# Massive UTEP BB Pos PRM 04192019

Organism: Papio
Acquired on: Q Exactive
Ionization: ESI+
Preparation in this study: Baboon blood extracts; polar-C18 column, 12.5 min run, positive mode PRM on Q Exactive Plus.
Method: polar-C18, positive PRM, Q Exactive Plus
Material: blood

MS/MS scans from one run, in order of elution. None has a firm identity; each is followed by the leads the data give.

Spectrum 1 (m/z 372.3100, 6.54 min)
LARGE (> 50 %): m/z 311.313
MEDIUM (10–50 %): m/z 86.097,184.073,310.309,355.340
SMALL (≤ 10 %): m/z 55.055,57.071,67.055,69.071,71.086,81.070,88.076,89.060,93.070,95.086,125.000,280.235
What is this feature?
Ion formula probably C21H42NO4+. A better scan would help confirm this. Much of the strong signal is not assigned to this ion.

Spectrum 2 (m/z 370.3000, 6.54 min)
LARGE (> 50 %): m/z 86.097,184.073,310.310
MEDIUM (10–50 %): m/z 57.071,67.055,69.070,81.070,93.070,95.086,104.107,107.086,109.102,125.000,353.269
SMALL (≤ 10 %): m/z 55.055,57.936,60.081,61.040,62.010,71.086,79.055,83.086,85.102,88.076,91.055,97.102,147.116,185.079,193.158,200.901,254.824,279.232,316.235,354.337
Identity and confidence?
Fragments with one fitting formula: 109.102 C8H13+, 107.086 C8H11+, 104.107 C5H14NO+, 97.102 C7H13+, 95.086 C7H11+, 93.070 C7H9+, 91.055 C7H7+, 88.076 C4H10NO+, 86.097 C5H12N+, 85.102 C6H13+, 83.086 C6H11+, 81.070 C6H9+, 79.055 C6H7+, 71.086 C5H11+, 69.070 C5H9+, 67.055 C5H7+, 60.081 C3H10N+, 57.071 C4H9+, 55.055 C4H7+.

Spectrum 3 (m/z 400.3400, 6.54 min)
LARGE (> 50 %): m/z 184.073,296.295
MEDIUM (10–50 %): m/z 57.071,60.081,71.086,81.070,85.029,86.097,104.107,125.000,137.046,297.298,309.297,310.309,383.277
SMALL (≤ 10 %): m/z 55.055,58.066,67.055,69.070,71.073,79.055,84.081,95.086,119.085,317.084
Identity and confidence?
Fragments with one fitting formula: 104.107 C5H14NO+, 95.086 C7H11+, 86.097 C5H12N+, 85.029 C4H5O2+, 81.070 C6H9+, 71.086 C5H11+, 69.070 C5H9+, 67.055 C5H7+, 60.081 C3H10N+, 57.071 C4H9+.

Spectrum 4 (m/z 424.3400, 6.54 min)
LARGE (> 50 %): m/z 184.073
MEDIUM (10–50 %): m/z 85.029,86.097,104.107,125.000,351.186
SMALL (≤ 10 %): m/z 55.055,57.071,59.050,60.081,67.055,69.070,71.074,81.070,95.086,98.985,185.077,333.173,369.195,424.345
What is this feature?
Fragments with one fitting formula: 104.107 C5H14NO+, 86.097 C5H12N+, 85.029 C4H5O2+, 60.081 C3H10N+, 59.050 C3H7O+, 57.071 C4H9+.

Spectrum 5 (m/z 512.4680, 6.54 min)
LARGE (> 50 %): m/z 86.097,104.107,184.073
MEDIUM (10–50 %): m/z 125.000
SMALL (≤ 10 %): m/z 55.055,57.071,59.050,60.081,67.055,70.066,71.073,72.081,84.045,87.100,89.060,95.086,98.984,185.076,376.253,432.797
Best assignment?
Fragments with one fitting formula: 104.107 C5H14NO+, 86.097 C5H12N+, 60.081 C3H10N+, 59.050 C3H7O+.

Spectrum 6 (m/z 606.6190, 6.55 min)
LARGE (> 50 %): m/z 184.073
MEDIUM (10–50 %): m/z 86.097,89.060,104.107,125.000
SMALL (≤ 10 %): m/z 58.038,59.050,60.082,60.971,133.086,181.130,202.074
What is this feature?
Fragments with one fitting formula: 104.107 C5H14NO+, 89.060 C4H9O2+, 86.097 C5H12N+, 60.082 C3H10N+.

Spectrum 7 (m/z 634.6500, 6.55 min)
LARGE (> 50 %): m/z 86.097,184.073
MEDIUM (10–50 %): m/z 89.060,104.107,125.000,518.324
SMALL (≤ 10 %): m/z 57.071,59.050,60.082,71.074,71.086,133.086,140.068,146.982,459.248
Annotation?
Fragments with one fitting formula: 104.107 C5H14NO+, 89.060 C4H9O2+, 86.097 C5H12N+, 60.082 C3H10N+, 59.050 C3H7O+, 57.071 C4H9+.

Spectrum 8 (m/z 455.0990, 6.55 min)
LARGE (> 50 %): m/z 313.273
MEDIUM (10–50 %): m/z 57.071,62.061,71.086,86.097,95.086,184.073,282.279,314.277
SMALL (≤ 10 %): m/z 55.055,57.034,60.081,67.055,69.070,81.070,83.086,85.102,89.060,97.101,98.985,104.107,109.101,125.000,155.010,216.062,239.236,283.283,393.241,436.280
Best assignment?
Fragments with one fitting formula: 109.101 C8H13+, 95.086 C7H11+, 86.097 C5H12N+, 85.102 C6H13+, 83.086 C6H11+, 81.070 C6H9+, 71.086 C5H11+, 69.070 C5H9+, 67.055 C5H7+, 62.061 C2H8NO+, 57.071 C4H9+.

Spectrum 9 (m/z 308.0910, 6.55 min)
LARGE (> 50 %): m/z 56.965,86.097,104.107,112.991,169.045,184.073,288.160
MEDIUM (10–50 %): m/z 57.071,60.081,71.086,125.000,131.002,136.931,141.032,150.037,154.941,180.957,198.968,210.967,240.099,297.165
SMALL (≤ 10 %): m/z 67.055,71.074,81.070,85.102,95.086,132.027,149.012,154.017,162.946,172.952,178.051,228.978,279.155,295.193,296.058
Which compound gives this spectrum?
Fragments with one fitting formula: 104.107 C5H14NO+, 95.086 C7H11+, 86.097 C5H12N+, 85.102 C6H13+, 81.070 C6H9+, 71.086 C5H11+, 67.055 C5H7+, 60.081 C3H10N+, 57.071 C4H9+.

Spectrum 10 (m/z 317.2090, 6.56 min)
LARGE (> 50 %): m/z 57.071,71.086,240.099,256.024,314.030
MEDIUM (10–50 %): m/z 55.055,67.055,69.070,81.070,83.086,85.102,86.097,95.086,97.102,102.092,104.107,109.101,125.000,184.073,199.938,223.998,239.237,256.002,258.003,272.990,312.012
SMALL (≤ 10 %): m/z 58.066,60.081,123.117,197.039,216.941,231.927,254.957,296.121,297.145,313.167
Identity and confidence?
Fragments with one fitting formula: 109.101 C8H13+, 104.107 C5H14NO+, 97.102 C7H13+, 95.086 C7H11+, 86.097 C5H12N+, 85.102 C6H13+, 83.086 C6H11+, 81.070 C6H9+, 71.086 C5H11+, 69.070 C5H9+, 67.055 C5H7+, 60.081 C3H10N+, 58.066 C3H8N+, 57.071 C4H9+, 55.055 C4H7+.

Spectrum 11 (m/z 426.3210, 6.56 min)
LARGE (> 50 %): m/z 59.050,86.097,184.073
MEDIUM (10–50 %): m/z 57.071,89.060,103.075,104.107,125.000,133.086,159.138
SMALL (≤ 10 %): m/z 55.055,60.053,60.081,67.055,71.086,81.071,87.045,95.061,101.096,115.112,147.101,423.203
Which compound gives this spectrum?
Fragments with one fitting formula: 104.107 C5H14NO+, 89.060 C4H9O2+, 86.097 C5H12N+, 60.081 C3H10N+, 59.050 C3H7O+, 57.071 C4H9+.

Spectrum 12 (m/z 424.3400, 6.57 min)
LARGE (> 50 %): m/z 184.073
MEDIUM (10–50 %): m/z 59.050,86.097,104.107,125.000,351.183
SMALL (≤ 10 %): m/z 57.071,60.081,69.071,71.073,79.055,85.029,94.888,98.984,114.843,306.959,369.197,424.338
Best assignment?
Fragments with one fitting formula: 104.107 C5H14NO+, 86.097 C5H12N+, 85.029 C4H5O2+, 60.081 C3H10N+, 59.050 C3H7O+.

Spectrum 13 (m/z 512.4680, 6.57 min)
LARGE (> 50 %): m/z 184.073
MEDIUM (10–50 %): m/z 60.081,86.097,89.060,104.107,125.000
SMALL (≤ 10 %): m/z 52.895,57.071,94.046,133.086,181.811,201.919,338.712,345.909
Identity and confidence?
Fragments with one fitting formula: 104.107 C5H14NO+, 89.060 C4H9O2+, 86.097 C5H12N+, 60.081 C3H10N+, 57.071 C4H9+.

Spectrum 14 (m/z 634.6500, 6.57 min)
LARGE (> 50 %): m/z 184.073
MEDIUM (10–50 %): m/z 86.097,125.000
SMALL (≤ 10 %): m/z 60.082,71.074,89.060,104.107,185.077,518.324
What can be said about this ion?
Fragments with one fitting formula: 104.107 C5H14NO+, 86.097 C5H12N+, 60.082 C3H10N+.

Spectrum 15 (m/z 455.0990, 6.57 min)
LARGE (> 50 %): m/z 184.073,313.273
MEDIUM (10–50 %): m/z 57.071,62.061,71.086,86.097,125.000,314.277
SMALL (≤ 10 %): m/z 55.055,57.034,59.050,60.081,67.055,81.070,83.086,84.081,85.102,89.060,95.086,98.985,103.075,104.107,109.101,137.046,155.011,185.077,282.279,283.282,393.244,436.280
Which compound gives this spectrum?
Fragments with one fitting formula: 95.086 C7H11+, 89.060 C4H9O2+, 86.097 C5H12N+, 85.102 C6H13+, 71.086 C5H11+, 67.055 C5H7+, 62.061 C2H8NO+, 57.071 C4H9+.
